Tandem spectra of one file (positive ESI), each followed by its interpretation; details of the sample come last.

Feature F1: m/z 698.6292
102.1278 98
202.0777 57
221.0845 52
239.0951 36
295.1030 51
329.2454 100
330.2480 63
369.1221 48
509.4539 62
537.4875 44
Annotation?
Best ion formula, uncertain: C42H84NO6+. The spectrum may be mixed. It comes off at 730 s. CE 23.

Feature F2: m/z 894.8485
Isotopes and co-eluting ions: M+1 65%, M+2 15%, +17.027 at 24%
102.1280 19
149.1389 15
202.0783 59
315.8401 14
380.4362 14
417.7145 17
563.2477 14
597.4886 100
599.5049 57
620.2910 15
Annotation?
Best ion formula, uncertain: C56H112NO6+. It comes off at 730 s. CE 23.

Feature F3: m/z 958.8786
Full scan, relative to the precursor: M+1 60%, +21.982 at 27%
102.1277 100 C6H16N+
103.1309 2
202.0785 9
477.9334 2
678.3385 2
680.9322 2
736.0153 2
Identity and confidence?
Best ion formula, uncertain: C61H116NO6+. It comes off at 731 s. CE 23.

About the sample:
Species: Homo sapiens
Acquired on: Thermo Orbitrap Exploris 240
Preparation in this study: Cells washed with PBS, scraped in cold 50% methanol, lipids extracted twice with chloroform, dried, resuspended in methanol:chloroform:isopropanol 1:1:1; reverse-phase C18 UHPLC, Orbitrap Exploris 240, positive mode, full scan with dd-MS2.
Time: 24 hours post infection
Treatment: HCMV infection (TB40/E-GFP)
Material: cultured fibroblast cells
Strain: HFF-hTERT fibroblasts
Sample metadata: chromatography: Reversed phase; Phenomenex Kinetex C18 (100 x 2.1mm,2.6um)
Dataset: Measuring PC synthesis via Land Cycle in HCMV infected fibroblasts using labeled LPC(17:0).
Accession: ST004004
